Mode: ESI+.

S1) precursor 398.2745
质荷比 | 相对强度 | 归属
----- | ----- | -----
381.2488 | 6 | C18H37O8+
380.2984 | 4 | 
131.0703 | 76 | C6H11O3+
120.0808 | 6 | 
117.0909 | 5 | C6H13O2+
110.0713 | 6 | 
103.0754 | 10 | C5H11O2+
86.0964 | 20 | 
85.0284 | 6 | C4H5O2+
84.0807 | 7 | 
81.0699 | 4 | C6H9+
72.0808 | 6 | 
70.0652 | 19 | 
59.0494 | 100 | C3H7O+
Assignment: Composition C18H40NO8+; not identified further. A better scan would help confirm this. Estimated probability 0.95. Elutes at 2.7 min.

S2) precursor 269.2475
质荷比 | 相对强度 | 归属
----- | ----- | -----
251.2010 | 85 | 
219.2110 | 46 | C16H27+
135.1168 | 47 | C10H15+
121.1011 | 66 | C9H13+
109.1012 | 47 | C8H13+
95.0856 | 78 | C7H11+
93.0698 | 65 | C7H9+
83.0854 | 52 | C6H11+
81.0699 | 100 | C6H9+
79.0541 | 46 | C6H7+
69.0700 | 94 | C5H9+
67.0545 | 64 | C5H7+
57.0702 | 78 | C4H9+
55.0546 | 60 | C4H7+
Assignment: C17H33O2+; most likely C17H32O2 as [M+H]+. No structure assigned. Estimated probability 0.75. Elutes at 6.2 min.

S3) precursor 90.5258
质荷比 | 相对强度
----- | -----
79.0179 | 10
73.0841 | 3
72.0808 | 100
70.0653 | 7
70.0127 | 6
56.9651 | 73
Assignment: Not annotated. Elutes at 6.8 min.

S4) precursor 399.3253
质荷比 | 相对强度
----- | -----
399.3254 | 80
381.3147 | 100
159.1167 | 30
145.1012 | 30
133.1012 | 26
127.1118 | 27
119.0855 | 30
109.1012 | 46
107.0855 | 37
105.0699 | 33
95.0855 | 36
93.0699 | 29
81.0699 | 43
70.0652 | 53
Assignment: Neutral losses: H2O to 381.3147. By mass alone: 159.1167 C12H15+, 145.1012 C11H13+, 133.1012 C10H13+, 127.1118 C8H15O+, 119.0855 C9H11+, 109.1012 C8H13+, 107.0855 C8H11+, 105.0699 C8H9+, 95.0855 C7H11+, 93.0699 C7H9+, 81.0699 C6H9+, 70.0652 C4H8N+. Elutes at 2.8 min.

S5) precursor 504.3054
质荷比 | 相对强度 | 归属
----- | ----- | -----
461.2636 | 100 | C21H43NaO7P+
443.2536 | 25 | C21H41NaO6P+
363.2885 | 14 | 
341.3047 | 26 | C21H41O3+
195.0028 | 10 | C3H9NaO6P+
124.9998 | 10 | 
120.9660 | 15 | 
104.1068 | 13 | C5H14NO+
95.0854 | 11 | C7H11+
86.0964 | 47 | C5H12N+
81.0698 | 10 | C6H9+
70.0652 | 15 | C4H8N+
67.0544 | 10 | C5H7+
57.0702 | 12 | C4H9+
Assignment: A weak lead: LPE 18:0, C23H48NO7P, [M+Na]+. Estimated probability 0.53. Elutes at 3.1 min.

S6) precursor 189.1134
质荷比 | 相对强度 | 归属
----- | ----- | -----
173.0820 | 45 | C9H9N4+
163.0974 | 37 | C8H11N4+
162.0548 | 41 | 
150.0901 | 51 | C7H10N4+•
149.0820 | 100 | C7H9N4+
148.0874 | 44 | C8H10N3+
147.0671 | 22 | C7H7N4+
132.0562 | 21 | C7H6N3+
122.0712 | 50 | C6H8N3+
110.0715 | 45 | C5H8N3+
108.0556 | 36 | C5H6N3+
107.0605 | 21 | C6H7N2+
105.0701 | 25 | C8H9+
67.0294 | 21 | C3H3N2+
Assignment: Ion formula probably C10H13N4+. A better scan would help confirm this. Estimated probability 0.85. Elutes at 4.1 min.

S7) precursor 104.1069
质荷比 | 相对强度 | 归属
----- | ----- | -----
104.1070 | 100 | C5H14NO+ (precursor)
87.0441 | 8 | 
86.0964 | 5 | C5H12N+
86.0600 | 3 | 
69.0336 | 2 | 
62.9292 | 1 | 
61.0109 | 2 | 
60.0810 | 33 | C3H10N+
58.0654 | 29 | C3H8N+
Assignment: [M]+ of C5H14NO; a weak lead is Choline, C[N+](C)(C)CCO or something close to it. Estimated probability 0.67. Elutes at 5.8 min.
Possible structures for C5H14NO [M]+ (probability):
  Choline, C[N+](C)(C)CCO (0.47)
  none of these (0.53)

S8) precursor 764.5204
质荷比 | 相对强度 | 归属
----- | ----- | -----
623.5025 | 54 | C41H67O4+
185.0769 | 20 | 
184.0733 | 100 | C5H15NO4P+
124.9998 | 24 | C2H6O4P+
105.0698 | 13 | C8H9+
95.0855 | 21 | C7H11+
93.0699 | 14 | C7H9+
91.0542 | 33 | C7H7+
86.0964 | 33 | C5H12N+
81.0699 | 25 | C6H9+
79.0542 | 20 | C6H7+
67.0544 | 30 | C5H7+
57.0702 | 17 | C4H9+
55.0546 | 11 | C4H7+
Assignment: Ion formula probably C43H75NO8P+. Class: Glycerophospholipids. Estimated probability 0.76. Elutes at 3.8 min.

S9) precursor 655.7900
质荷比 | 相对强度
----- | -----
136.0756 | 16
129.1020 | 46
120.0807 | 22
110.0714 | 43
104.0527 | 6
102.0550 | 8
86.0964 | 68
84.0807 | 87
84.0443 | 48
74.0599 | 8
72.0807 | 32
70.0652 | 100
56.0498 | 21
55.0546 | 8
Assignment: By mass alone: 136.0756 C8H10NO+, 129.1020 C6H13N2O+, 120.0807 C8H10N+, 110.0714 C5H8N3+, 102.0550 C4H8NO2+, 86.0964 C5H12N+, 84.0807 C5H10N+, 84.0443 C4H6NO+, 74.0599 C3H8NO+, 72.0807 C4H10N+, 70.0652 C4H8N+, 56.0498 C3H6N+, 55.0546 C4H7+. Elutes at 6.2 min.

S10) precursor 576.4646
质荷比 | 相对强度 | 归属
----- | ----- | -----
531.4079 | 16 | C30H59O5S+
345.2093 | 14 | 
273.1884 | 10 | C15H29O2S+
264.2683 | 19 | C18H34N+
105.0005 | 100 | C3H5O2S+
97.1012 | 12 | C7H13+
95.0854 | 10 | C7H11+
85.1012 | 11 | C6H13+
77.0057 | 11 | C2H5OS+
73.0284 | 21 | C3H5O2+
71.0855 | 20 | C5H11+
69.0700 | 9 | C5H9+
67.0544 | 14 | C5H7+
57.0702 | 37 | C4H9+
Assignment: C32H66NO5S+; most likely C32H62O5S as [M+NH4]+. No structure assigned. Class: Carboxylic acids and derivatives. Estimated probability 0.89. Elutes at 3.8 min.
Possible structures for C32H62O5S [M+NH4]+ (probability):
  CCCCCCCCCCCCCCOC(=O)CCS(=O)CCC(=O)OCCCCCCCCCCCC (in silico) (0.20)
  none of these (0.80)

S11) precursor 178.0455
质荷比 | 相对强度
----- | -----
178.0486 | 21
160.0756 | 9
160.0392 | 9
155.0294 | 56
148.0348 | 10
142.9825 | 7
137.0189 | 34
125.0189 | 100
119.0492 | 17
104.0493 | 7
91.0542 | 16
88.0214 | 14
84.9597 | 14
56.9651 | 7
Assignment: No confident match or formula. Elutes at 6.4 min.

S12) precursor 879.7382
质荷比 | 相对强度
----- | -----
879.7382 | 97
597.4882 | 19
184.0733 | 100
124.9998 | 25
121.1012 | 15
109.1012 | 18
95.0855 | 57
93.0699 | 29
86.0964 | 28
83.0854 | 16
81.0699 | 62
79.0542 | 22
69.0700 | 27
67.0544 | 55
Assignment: By mass alone: 121.1012 C9H13+, 109.1012 C8H13+, 95.0855 C7H11+, 93.0699 C7H9+, 86.0964 C5H12N+, 83.0854 C6H11+, 81.0699 C6H9+, 79.0542 C6H7+, 69.0700 C5H9+, 67.0544 C5H7+. Elutes at 5.5 min.

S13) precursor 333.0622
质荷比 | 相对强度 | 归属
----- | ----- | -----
333.0626 | 100 | C12H14N4NaO4S+ (precursor)
315.2317 | 5 | 
174.1322 | 8 | 
173.1290 | 8 | 
120.0808 | 8 | C8H10N+
110.0713 | 5 | C5H8N3+
105.0699 | 6 | C8H9+
95.0855 | 6 | C7H11+
93.0699 | 6 | C7H9+
86.0965 | 18 | 
84.0808 | 8 | C5H10N+
81.0699 | 7 | C6H9+
72.0808 | 10 | C4H10N+
70.0652 | 12 | C4H8N+
Assignment: Ion formula probably C12H14N4NaO4S+. This ion alone may not settle the call. Estimated probability 0.79. Elutes at 2.7 min.

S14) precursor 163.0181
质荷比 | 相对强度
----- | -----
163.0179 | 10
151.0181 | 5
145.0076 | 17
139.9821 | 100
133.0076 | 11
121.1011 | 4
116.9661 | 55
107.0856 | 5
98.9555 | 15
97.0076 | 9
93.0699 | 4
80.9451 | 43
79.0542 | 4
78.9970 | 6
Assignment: Ion formula probably C12H3O+. May be an in-source fragment. Some main peaks are unassigned, so the spectrum may be mixed. Elutes at 7.3 min.

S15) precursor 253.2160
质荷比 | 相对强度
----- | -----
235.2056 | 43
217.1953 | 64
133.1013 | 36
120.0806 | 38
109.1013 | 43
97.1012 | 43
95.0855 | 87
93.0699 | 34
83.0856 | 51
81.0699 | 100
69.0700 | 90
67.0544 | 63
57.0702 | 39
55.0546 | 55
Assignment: Neutral losses: H2O to 235.2056, 2 H2O to 217.1953. By mass alone: 109.1013 C8H13+, 97.1012 C7H13+, 95.0855 C7H11+, 93.0699 C7H9+, 83.0856 C6H11+, 81.0699 C6H9+, 69.0700 C5H9+, 67.0544 C5H7+, 57.0702 C4H9+, 55.0546 C4H7+. Elutes at 3.0 min.

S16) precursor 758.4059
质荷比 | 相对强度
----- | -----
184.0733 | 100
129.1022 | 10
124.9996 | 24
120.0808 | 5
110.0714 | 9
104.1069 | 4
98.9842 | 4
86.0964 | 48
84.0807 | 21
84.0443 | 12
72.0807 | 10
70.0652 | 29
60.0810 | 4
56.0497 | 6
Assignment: By mass alone: 129.1022 C6H13N2O+, 110.0714 C5H8N3+, 86.0964 C5H12N+, 84.0807 C5H10N+, 84.0443 C4H6NO+, 72.0807 C4H10N+, 70.0652 C4H8N+, 56.0497 C3H6N+. Elutes at 6.0 min.

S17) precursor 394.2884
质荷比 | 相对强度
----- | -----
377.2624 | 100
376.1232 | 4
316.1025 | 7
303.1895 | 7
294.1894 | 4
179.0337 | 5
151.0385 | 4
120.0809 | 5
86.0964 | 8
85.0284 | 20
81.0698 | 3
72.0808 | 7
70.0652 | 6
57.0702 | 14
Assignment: Ion formula probably C21H37N4O3+. What was isolated is the M+1 isotope of that ion. Elutes at 2.9 min.

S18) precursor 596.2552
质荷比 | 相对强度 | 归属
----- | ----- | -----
462.2664 | 100 | 
337.2522 | 53 | C24H33O+
319.2417 | 20 | C24H31+
209.1324 | 26 | C16H17+
159.1165 | 15 | C12H15+
129.1023 | 27 | 
126.0220 | 79 | C2H8NO3S+
110.0713 | 82 | 
86.0964 | 68 | C5H12N+
84.0807 | 59 | C5H10N+
84.0447 | 22 | C4H6NO+
81.0699 | 15 | C6H9+
72.0809 | 22 | C4H10N+
70.0652 | 38 | C4H8N+
Assignment: Ion formula probably C26H46NO10S2+. Class: Steroids and steroid derivatives. Estimated probability 0.82. Elutes at 6.1 min.

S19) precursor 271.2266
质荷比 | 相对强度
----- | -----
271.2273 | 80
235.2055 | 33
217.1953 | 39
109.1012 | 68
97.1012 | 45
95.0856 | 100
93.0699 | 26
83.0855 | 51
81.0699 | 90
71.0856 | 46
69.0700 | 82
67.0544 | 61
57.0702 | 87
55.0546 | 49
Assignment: Neutral losses: 2 H2O to 235.2055, 3 H2O to 217.1953. By mass alone: 109.1012 C8H13+, 97.1012 C7H13+, 95.0856 C7H11+, 83.0855 C6H11+, 81.0699 C6H9+, 71.0856 C5H11+, 69.0700 C5H9+, 67.0544 C5H7+, 57.0702 C4H9+, 55.0546 C4H7+. Elutes at 3.1 min.

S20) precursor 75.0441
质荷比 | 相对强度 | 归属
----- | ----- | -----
75.0441 | 11 | C3H7O2+ (precursor)
58.0371 | 3 | 
58.0290 | 10 | 
57.0338 | 100 | C3H5O+
Assignment: C3H7O2+; most likely C3H6O2 as [M+H]+. No structure assigned. Estimated probability 0.98. Elutes at 6.7 min.
Possible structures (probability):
  propionate, CCC(=O)O as [M+H]+ (0.16)
  Reuterin, O=CCCO as [M+H]+ (0.13)
  Hydroxyacetone, CC(=O)CO as [M+H]+ (0.11)
  Glycerol, OCC(O)CO as [M+H-H2O]+ (0.05)
  none of these (0.55)

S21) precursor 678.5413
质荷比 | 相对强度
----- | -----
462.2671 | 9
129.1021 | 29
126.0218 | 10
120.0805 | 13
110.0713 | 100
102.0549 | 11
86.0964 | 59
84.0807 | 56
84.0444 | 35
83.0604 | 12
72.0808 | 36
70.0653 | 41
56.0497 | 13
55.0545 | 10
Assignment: Formula candidates: C39H72N3O6+ 0.15. By mass alone: 129.1021 C6H13N2O+, 120.0805 C8H10N+, 110.0713 C5H8N3+, 102.0549 C4H8NO2+, 86.0964 C5H12N+, 84.0807 C5H10N+, 84.0444 C4H6NO+, 83.0604 C4H7N2+, 72.0808 C4H10N+, 70.0653 C4H8N+, 56.0497 C3H6N+, 55.0545 C4H7+. Elutes at 6.2 min.

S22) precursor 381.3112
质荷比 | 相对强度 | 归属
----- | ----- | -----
381.3128 | 100 | C22H41N2O3+ (precursor)
363.3011 | 59 | C22H39N2O2+
145.1012 | 19 | C11H13+
131.0704 | 17 | C6H11O3+
109.1012 | 18 | C8H13+
107.0855 | 20 | C8H11+
105.0699 | 21 | C8H9+
95.0856 | 22 | C7H11+
93.0698 | 19 | C7H9+
81.0699 | 26 | C6H9+
72.0808 | 29 | C4H10N+
69.0700 | 21 | C5H9+
59.0494 | 30 | C3H7O+
55.0546 | 16 | C4H7+
Assignment: Composition C22H41N2O3+; not identified further. A better scan would help confirm this. Estimated probability 0.97. Elutes at 2.8 min.

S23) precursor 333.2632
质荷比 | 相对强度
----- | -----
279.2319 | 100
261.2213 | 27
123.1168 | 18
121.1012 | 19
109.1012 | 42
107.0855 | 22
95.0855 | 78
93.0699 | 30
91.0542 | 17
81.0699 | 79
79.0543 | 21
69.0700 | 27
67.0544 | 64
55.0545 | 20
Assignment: Neutral losses: 3 H2O to 279.2319. By mass alone: 123.1168 C9H15+, 121.1012 C9H13+, 109.1012 C8H13+, 107.0855 C8H11+, 95.0855 C7H11+, 93.0699 C7H9+, 91.0542 C7H7+, 81.0699 C6H9+, 79.0543 C6H7+, 69.0700 C5H9+, 67.0544 C5H7+, 55.0545 C4H7+. Elutes at 2.8 min.

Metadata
Organism or sample type: Mus musculus
MS platform: Q Exactive
Treatment: uninfected control
Health: healthy
Time: 89 days post infection
Method: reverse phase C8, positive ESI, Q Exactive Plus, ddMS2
Material: cecum tissue
Study: Mice GIMap Large-Intestine Positive
MassIVE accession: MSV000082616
